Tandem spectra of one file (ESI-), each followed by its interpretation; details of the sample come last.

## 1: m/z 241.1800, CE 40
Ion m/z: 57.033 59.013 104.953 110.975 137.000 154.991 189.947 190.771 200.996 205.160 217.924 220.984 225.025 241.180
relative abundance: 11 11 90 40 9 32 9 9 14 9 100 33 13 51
No confident formula. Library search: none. The spectrum may be mixed. Retention time: 7.6 min.

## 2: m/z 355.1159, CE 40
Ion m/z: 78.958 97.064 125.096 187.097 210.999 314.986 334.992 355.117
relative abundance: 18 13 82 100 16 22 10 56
Candidate ion formulas, none certain: C13H24O9P- 0.86. If C13H24O9P-: fragments: 210.999 C5H8O7P-, 187.097 C9H15O4-, 125.096 C8H13O-, 78.958 O3P-. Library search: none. The spectrum may be mixed. Retention time: 8.0 min.

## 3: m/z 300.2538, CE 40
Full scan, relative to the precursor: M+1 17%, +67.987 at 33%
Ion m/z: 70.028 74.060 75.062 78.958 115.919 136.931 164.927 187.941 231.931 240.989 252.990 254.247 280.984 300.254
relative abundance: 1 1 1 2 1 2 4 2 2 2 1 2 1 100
Tentative composition C17H34NO3-. This scan alone may not settle the call. Retention time: 7.7 min.

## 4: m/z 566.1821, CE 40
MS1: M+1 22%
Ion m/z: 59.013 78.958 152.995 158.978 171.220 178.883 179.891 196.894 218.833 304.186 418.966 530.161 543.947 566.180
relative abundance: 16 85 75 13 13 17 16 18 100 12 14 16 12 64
Losses from the precursor: 2 H2O to 530.161. No confident formula. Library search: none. Retention time: 7.9 min.

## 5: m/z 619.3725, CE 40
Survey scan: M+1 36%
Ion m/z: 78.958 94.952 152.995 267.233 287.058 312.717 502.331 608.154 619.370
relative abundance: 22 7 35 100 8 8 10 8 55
Candidate ion formulas, none certain: C28H61O10P2- 0.30. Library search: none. Retention time: 8.1 min.

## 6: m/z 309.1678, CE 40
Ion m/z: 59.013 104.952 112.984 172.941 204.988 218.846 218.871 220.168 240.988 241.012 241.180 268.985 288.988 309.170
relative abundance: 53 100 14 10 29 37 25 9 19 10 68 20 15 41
Tentative composition C17H25O5-. Another ion of the same compound would help confirm this. Much of the strong signal is not assigned to this ion. The spectrum may be mixed. Retention time: 7.7 min.

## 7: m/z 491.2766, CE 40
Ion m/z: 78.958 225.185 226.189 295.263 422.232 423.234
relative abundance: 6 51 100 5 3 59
Tentative composition C24H44O8P-. The spectrum may be mixed. Retention time: 7.7 min.

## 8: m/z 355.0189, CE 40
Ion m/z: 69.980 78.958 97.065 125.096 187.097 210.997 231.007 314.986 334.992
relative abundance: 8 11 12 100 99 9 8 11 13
Candidate ion formulas, none certain: C10H16N2O6PS2- 0.41. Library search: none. The spectrum may be mixed. Retention time: 8.0 min.

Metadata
Organism: Edwardsiella tarda
MS platform: Agilent 6470A
Material: Bacterial cells
Strain: ATCC 15947
Time: 5 h
Treatment: control (no arginine)
Medium: M9 minimal medium
Run details: sample source: Wild-type
Title: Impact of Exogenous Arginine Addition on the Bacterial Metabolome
